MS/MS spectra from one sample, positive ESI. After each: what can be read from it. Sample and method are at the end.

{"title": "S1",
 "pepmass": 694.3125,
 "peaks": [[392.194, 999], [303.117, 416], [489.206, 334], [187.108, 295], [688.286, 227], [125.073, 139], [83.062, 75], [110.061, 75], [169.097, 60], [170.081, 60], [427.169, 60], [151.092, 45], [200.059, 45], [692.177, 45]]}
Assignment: By mass alone: 125.073 C6H9N2O+, 83.062 C4H7N2+. Observed at 6.5 min.

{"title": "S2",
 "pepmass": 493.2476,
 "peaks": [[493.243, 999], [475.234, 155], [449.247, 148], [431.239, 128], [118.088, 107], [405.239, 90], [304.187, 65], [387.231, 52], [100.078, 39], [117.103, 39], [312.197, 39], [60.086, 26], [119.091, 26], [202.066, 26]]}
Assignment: By mass alone: 118.088 C5H12NO2+, 117.103 C5H13N2O+. Observed at 6.5 min.

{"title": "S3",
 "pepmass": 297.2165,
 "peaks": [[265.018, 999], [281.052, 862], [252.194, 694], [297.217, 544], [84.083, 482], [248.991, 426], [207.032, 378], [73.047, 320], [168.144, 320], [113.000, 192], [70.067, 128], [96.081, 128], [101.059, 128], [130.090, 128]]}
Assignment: By mass alone: 84.083 C5H10N+, 70.067 C4H8N+. Often a marker: 84.083 (lysine or pipecolate immonium); isomers are possible. The spectrum may be mixed. Observed at 6.5 min.

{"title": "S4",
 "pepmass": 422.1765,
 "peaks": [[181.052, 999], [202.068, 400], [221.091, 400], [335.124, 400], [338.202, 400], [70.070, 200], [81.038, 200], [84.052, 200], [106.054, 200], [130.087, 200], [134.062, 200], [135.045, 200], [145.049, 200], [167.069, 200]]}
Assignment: No confident match or formula. Observed at 6.5 min.

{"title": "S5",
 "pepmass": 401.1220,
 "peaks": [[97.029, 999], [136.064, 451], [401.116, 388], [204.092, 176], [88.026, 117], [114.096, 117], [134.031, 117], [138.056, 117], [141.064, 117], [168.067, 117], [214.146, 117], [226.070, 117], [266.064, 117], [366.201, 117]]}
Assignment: Not annotated. Observed at 6.5 min.

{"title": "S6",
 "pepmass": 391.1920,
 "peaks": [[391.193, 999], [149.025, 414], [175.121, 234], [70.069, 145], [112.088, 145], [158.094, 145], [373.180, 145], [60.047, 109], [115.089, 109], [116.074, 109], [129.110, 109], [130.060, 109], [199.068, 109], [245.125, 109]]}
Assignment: No confident match or formula. Observed at 6.5 min.

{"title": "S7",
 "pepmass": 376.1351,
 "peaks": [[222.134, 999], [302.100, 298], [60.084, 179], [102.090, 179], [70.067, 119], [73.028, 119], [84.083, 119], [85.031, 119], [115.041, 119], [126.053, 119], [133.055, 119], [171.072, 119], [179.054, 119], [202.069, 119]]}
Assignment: By mass alone: 84.083 C5H10N+, 73.028 C3H5O2+, 70.067 C4H8N+. Observed at 6.5 min.

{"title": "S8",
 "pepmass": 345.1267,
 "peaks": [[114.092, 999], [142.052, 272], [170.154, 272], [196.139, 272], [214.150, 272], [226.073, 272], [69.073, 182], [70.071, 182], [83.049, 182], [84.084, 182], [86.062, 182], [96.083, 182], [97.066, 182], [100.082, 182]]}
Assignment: Neutral losses: C8H13NO5 to 142.052. By mass alone: 96.083 C6H10N+, 86.062 C4H8NO+. Observed at 6.5 min.

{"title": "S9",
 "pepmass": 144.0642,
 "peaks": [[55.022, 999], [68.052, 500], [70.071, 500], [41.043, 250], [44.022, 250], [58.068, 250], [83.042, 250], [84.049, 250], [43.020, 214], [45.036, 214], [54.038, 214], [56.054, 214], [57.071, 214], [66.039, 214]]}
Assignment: Tentative composition C6H10NO3+. Much of the strong signal is not assigned to this ion. Observed at 6.5 min.

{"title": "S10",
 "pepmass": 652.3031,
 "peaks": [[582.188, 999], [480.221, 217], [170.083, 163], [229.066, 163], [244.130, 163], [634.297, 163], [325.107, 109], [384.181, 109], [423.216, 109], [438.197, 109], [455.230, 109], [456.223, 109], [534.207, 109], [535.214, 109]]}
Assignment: Neutral losses: H2O to 634.297. Observed at 6.5 min.

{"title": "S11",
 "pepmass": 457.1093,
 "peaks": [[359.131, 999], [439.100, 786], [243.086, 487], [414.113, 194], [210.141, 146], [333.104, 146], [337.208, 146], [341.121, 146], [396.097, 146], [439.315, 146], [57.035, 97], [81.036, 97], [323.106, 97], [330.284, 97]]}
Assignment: The ion is C17H22N4O9P+. Observed at 6.5 min.

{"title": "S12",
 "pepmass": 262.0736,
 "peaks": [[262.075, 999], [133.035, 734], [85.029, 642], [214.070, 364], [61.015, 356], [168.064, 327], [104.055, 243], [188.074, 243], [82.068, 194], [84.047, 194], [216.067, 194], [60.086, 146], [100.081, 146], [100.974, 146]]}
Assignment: Not annotated. Observed at 6.5 min.

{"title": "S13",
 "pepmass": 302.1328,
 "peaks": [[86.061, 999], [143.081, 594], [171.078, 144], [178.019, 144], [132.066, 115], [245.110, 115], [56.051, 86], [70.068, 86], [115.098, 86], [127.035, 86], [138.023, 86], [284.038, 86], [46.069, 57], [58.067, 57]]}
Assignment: By mass alone: 132.066 C5H10NO3+, 86.061 C4H8NO+, 58.067 C3H8N+, 56.051 C3H6N+. Observed at 6.5 min.

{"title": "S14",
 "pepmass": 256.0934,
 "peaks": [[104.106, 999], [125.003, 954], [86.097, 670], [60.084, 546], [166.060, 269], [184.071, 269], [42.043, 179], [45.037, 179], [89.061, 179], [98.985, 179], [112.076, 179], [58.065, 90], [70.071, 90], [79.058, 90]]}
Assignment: By mass alone: 89.061 C4H9O2+, 86.097 C5H12N+, 58.065 C3H8N+. Often a marker: 89.061 (polyethylene glycol unit); isomers are possible. Observed at 6.5 min.

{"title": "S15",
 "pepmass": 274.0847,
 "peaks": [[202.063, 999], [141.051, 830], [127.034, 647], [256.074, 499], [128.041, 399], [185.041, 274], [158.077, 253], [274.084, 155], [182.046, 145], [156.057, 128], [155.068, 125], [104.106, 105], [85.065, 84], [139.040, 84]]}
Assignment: Ranked ion formulas (unconfirmed): C10H16N3O4S+ (76% of fragment height). Observed at 6.5 min.

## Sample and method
Sample origin: Haliotis discus hannai
MS platform: ABI Sciex 5600 TripleTOF
Acclimation: 30 °C for 62 days
Treatment: 31 °C acute heat for 3 hours
Material: hepatopancreas
Method: positive ion mode, HILIC
Run details: chromatography: HILIC; Acquity UPLC BEH Amide (100 x 2.1mm, 1.7µm); heat exposure: group H exposure to 31°C for 3hours
Data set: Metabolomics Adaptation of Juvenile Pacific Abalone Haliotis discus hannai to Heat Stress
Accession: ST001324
